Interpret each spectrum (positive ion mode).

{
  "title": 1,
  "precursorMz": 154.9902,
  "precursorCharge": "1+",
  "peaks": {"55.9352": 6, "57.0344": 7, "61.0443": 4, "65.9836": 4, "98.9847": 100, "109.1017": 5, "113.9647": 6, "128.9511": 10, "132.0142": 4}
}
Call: Likely inorganic or metal-containing ion. Estimated probability 0.80. Retention 1.1 min.

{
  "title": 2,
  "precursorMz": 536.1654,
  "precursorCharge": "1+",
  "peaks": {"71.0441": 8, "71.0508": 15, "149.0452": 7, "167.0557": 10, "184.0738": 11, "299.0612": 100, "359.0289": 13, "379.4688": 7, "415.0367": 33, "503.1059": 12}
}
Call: Likely siloxane background ion. Estimated probability 0.95. Retention 2.3 min.

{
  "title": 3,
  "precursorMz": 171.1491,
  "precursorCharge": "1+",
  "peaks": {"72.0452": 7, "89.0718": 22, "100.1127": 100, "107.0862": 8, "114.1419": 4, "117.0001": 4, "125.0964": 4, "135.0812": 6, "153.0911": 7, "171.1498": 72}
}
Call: Likely formula C9H18N2O ([M+H]+, ion C9H19N2O+). Estimated probability 0.89. Retention 1.9 min.
Fragment ions: 72.0452: C3H6NO+ (loss of C6H13N); 89.0718: C3H9N2O+ (loss of C6H10); 100.1127: C6H14N+ (loss of C3H5NO); 107.0862: C8H11+ (loss of CH8N2O); 125.0964: C8H13O+ (loss of CH6N2); 171.1498: C9H19N2O+ (precursor)
Ranked candidates for C9H18N2O [M+H]+: 0.04 3-amino-N-cyclohexylpropanamide, NCCC(=O)NC1CCCCC1; 0.04 1-Cyclohexyl-3-ethylurea, CCNC(=O)NC1CCCCC1; 0.03 2-amino-N-cyclohexylpropanamide, CC(N)C(=O)NC1CCCCC1; 0.89 not listed

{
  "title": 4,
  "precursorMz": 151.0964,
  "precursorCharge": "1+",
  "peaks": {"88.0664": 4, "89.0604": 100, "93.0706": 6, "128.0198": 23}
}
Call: Likely formula C6H14O4 ([M+H]+, ion C6H15O4+). Likely class: Organooxygen compounds. Estimated probability 0.88. Retention 2.8 min.
Fragment ions: 89.0604: C4H9O2+ (loss of C2H6O2)
Ranked candidates for C6H14O4 [M+H]+: 0.41 Triethylene glycol, OCCOCCOCCO; 0.59 not listed

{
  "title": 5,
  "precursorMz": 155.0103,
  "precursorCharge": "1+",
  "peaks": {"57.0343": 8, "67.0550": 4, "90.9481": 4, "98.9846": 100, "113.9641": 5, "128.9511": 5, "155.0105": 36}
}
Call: The ion is C3H8O5P+. A better scan would help confirm this. Estimated probability 0.97. Retention 2.3 min.
Fragment ions: 57.0343: C3H5O+ (loss of H3PO4); 98.9846: H4O4P+ (loss of C3H4O); 155.0105: C3H8O5P+ (precursor)
Ranked candidates: 0.28 Glycerol 3-phosphate, O=P(O)(O)OCC(O)CO as [M+H-H2O]+; 0.04 hydroxyacetone phosphate, CC(=O)COP(=O)(O)O as [M+H]+; 0.68 not listed

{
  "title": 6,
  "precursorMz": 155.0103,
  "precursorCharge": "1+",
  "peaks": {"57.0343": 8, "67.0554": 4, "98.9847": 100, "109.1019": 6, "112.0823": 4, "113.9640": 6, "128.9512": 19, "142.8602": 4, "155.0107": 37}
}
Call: Best ion formula, uncertain: C3H8O5P+. The call may need more than this one scan. Estimated probability 0.83. Retention 1.9 min.
Fragment ions: 57.0343: C3H5O+ (loss of H3PO4); 98.9847: H4O4P+ (loss of C3H4O); 155.0107: C3H8O5P+ (precursor)
Ranked candidates: 0.22 Glycerol 3-phosphate, O=P(O)(O)OCC(O)CO as [M+H-H2O]+; 0.03 hydroxyacetone phosphate, CC(=O)COP(=O)(O)O as [M+H]+; 0.75 not listed

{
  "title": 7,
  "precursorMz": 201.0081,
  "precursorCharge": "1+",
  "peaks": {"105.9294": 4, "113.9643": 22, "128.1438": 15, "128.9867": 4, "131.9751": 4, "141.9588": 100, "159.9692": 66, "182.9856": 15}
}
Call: Likely inorganic or metal-containing ion. Estimated probability 0.80. Retention 1.9 min.

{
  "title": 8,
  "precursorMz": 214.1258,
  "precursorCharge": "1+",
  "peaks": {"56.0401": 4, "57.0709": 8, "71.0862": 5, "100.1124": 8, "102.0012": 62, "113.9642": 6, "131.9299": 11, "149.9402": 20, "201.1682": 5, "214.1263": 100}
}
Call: Tentatively Octhilinone, CCCCCCCCn1sccc1=O (C11H19NOS, [M+H]+). The call may need more than this one scan. Estimated probability 0.65. Retention 4.0 min.
Fragment ions: 57.0709: C4H9+ (loss of C7H11NOS); 71.0862: C5H11+ (loss of C6H9NOS); 100.1124: C6H14N+ (loss of C5H6OS); 102.0012: C3H4NOS+ (loss of C8H16); 214.1263: C11H20NOS+ (precursor)
Ranked candidates for C11H19NOS [M+H]+: 0.65 Octhilinone, CCCCCCCCn1sccc1=O; 0.35 not listed

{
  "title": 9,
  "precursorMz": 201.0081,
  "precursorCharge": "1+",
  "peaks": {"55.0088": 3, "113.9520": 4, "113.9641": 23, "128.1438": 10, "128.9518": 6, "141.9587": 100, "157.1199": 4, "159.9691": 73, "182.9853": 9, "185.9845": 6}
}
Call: Likely inorganic or metal-containing ion. Estimated probability 0.80. Retention 3.1 min.

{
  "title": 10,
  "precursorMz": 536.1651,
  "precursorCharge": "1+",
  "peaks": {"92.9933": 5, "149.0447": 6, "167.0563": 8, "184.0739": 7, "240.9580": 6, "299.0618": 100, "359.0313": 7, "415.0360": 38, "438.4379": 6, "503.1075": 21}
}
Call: Likely siloxane background ion. Estimated probability 0.95. Retention 3.2 min.

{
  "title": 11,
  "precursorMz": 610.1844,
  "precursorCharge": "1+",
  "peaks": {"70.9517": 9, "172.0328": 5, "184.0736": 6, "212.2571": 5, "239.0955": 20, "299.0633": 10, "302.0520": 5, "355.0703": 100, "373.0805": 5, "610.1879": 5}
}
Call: Likely siloxane background ion. Estimated probability 0.95. Retention 1.8 min.

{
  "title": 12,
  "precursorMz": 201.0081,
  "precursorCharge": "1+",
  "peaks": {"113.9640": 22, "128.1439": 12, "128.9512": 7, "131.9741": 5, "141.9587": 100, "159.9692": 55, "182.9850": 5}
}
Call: Likely inorganic or metal-containing ion. Estimated probability 0.80. Retention 0.8 min.

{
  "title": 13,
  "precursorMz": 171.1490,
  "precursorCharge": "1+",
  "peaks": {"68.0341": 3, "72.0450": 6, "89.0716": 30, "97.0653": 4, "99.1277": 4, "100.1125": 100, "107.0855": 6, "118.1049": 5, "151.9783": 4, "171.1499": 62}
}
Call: Likely formula C9H18N2O ([M+H]+, ion C9H19N2O+). Estimated probability 0.89. Retention 0.9 min.
Fragment ions: 72.0450: C3H6NO+ (loss of C6H13N); 89.0716: C3H9N2O+ (loss of C6H10); 97.0653: C6H9O+ (loss of C3H10N2); 100.1125: C6H14N+ (loss of C3H5NO); 107.0855: C8H11+ (loss of CH8N2O); 171.1499: C9H19N2O+ (precursor)
Ranked candidates for C9H18N2O [M+H]+: 0.04 3-amino-N-cyclohexylpropanamide, NCCC(=O)NC1CCCCC1; 0.04 1-Cyclohexyl-3-ethylurea, CCNC(=O)NC1CCCCC1; 0.03 2-amino-N-cyclohexylpropanamide, CC(N)C(=O)NC1CCCCC1; 0.89 not listed

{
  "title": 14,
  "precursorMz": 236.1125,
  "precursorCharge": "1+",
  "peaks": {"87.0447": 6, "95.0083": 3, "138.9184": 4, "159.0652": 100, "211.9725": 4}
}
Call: Tentatively triacetin, CC(=O)OCC(COC(C)=O)OC(C)=O or a related isomer (C9H14O6, [M+NH4]+). Estimated probability 0.52. Retention 1.3 min.
Fragment ions: 87.0447: C4H7O2+ (loss of C5H11NO4); 159.0652: C7H11O4+ (loss of C2H7NO2)
Ranked candidates for C9H14O6 [M+NH4]+: 0.47 triacetin, CC(=O)OCC(COC(C)=O)OC(C)=O; 0.53 not listed

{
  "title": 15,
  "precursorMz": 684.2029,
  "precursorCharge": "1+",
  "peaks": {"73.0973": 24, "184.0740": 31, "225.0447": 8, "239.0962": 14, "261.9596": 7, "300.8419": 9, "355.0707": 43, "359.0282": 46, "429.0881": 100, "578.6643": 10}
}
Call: Likely siloxane background ion. Estimated probability 0.95. Retention 2.1 min.

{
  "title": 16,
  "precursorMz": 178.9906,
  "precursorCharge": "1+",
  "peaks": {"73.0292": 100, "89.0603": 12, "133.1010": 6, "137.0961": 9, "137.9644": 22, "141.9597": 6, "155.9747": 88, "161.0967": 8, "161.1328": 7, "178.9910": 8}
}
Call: No formula scored well. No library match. Retention 1.8 min.

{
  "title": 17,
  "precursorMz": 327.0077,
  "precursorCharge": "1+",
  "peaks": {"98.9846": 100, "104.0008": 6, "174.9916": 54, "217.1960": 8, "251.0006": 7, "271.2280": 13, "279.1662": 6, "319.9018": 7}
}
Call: Best ion formula, uncertain: C9H19Cl3O4P+. Retention 4.8 min.

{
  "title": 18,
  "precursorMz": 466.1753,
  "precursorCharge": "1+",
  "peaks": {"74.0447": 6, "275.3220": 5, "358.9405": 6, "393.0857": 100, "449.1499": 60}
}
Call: Mass differences fit NH3 to 449.1499. Tentative formulas, best first: C28H24N3O4+ (71% of fragment height). If C28H24N3O4+: main product ions: 449.1499 C28H21N2O4+, 393.0857 C24H13N2O4+. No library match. Retention 2.5 min.

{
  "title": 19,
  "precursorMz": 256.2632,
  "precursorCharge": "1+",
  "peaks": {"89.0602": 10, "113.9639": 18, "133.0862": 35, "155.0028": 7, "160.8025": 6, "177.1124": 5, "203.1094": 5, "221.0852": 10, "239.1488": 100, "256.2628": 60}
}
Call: Best ion formula, uncertain: C16H34NO+. Some main peaks are unassigned, so the spectrum may be mixed. Retention 1.4 min.

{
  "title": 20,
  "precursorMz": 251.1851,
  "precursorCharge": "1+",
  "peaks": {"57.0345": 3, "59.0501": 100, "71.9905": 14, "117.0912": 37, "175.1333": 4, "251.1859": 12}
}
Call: Best ion formula, uncertain: C12H27O5+. The call may need more than this one scan. Estimated probability 0.78. Retention 1.4 min.
Fragment ions: 59.0501: C3H7O+ (loss of C9H20O4); 117.0912: C6H13O2+ (loss of C6H14O3); 251.1859: C12H27O5+ (precursor)
Ranked candidates for C12H26O5 [M+H]+: 0.21 Tetrapropylene glycol, CC(O)COC(C)COC(C)COC(C)CO; 0.79 not listed

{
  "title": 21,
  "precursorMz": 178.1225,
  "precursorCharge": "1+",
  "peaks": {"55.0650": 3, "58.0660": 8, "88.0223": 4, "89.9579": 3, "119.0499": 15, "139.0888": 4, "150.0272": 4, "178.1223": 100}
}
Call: Best ion formula, uncertain: C11H16NO+. The call may need more than this one scan. Estimated probability 0.84. Retention 2.6 min.
Fragment ions: 58.0660: C3H8N+ (loss of C8H8O); 119.0499: C8H7O+ (loss of C3H9N); 178.1223: C11H16NO+ (precursor)
Ranked candidates for C11H16NO [M]+: 0.18 trimethyl(phenacyl)azanium, C[N+](C)(C)CC(=O)c1ccccc1; 0.08 (2-formylphenyl)methyl-trimethylazanium, C[N+](C)(C)Cc1ccccc1C=O; 0.03 trimethyl-(4-methylbenzoyl)azanium, Cc1ccc(C(=O)[N+](C)(C)C)cc1; 0.71 not listed

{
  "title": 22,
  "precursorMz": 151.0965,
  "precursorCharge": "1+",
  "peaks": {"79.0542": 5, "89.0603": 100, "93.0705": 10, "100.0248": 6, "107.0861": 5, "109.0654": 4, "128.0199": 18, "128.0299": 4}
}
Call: Tentatively Triethylene glycol, OCCOCCOCCO or a related isomer (C6H14O4, [M+H]+). Likely class: Organooxygen compounds. Estimated probability 0.52. Retention 1.0 min.
Fragment ions: 79.0542: C6H7+ (loss of H8O4); 89.0603: C4H9O2+ (loss of C2H6O2)
Ranked candidates for C6H14O4 [M+H]+: 0.46 Triethylene glycol, OCCOCCOCCO; 0.54 not listed

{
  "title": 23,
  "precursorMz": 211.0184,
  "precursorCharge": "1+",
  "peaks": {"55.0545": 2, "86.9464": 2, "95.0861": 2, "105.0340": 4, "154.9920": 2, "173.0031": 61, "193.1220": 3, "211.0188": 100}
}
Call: Tentative formulas, best first: C6H12O4PS+ (61% of fragment height). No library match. Retention 4.9 min.

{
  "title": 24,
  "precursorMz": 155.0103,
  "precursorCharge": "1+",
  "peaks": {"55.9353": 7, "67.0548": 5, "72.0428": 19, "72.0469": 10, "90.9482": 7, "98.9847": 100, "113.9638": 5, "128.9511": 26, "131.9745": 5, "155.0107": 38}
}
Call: The ion is C3H8O5P+. A better scan would help confirm this. Estimated probability 0.97. Retention 0.8 min.
Fragment ions: 98.9847: H4O4P+ (loss of C3H4O); 155.0107: C3H8O5P+ (precursor)
Ranked candidates for C3H9O6P [M+H-H2O]+: 0.30 Glycerol 3-phosphate, O=P(O)(O)OCC(O)CO; 0.70 not listed

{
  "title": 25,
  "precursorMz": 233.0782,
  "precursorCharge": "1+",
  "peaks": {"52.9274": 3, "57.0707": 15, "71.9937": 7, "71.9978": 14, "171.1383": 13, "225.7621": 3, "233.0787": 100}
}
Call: Best ion formula, uncertain: C11H14NaO4+. Estimated probability 0.61. Retention 1.2 min.
Fragment ions: 57.0707: C4H9+ (loss of C7H5NaO4); 233.0787: C11H14NaO4+ (precursor)

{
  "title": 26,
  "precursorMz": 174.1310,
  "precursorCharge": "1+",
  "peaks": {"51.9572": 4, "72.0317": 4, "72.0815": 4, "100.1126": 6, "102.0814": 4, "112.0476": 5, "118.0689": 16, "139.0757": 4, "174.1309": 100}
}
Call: Likely formula C9H19NS ([M+H]+, ion C9H20NS+). Estimated probability 0.71. Retention 3.4 min.
Fragment ions: 72.0815: C4H10N+ (loss of C5H10S); 100.1126: C6H14N+ (loss of C3H6S); 118.0689: C5H12NS+ (loss of C4H8); 174.1309: C9H20NS+ (precursor)

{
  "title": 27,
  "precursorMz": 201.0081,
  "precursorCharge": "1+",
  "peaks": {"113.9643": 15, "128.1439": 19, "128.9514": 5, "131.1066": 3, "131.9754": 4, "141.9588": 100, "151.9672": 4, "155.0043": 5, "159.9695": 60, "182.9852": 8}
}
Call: Likely inorganic or metal-containing ion. Estimated probability 0.80. Retention 2.6 min.

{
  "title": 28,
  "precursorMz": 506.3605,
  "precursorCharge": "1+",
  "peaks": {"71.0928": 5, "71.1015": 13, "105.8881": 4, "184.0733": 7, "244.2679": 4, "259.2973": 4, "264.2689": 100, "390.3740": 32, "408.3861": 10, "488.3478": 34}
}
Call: Probably CerP 26:1;O2, C26H52NO6P, as [M+H]+. A better scan would help confirm this. Estimated probability 0.75. Retention 1.5 min.
Fragment ions: 264.2689: C18H34N+; 488.3478: C26H51NO5P+ (loss of H2O)

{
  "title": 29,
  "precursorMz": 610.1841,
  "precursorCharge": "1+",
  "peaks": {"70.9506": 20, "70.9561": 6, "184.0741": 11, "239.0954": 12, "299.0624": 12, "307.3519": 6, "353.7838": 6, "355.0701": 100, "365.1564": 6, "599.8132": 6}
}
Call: Likely siloxane background ion. Estimated probability 0.95. Retention 2.4 min.

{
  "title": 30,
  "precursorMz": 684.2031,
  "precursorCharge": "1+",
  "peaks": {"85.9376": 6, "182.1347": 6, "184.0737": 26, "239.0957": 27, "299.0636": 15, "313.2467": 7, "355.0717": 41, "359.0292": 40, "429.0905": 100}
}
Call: Likely siloxane background ion. Estimated probability 0.95. Retention 0.8 min.

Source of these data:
Source: Mus musculus
Mass spectrometer: Q Exactive
Material: whole brain
Genotype: wild type
Extract: chloroform lipid extract, 3x diluted
Study: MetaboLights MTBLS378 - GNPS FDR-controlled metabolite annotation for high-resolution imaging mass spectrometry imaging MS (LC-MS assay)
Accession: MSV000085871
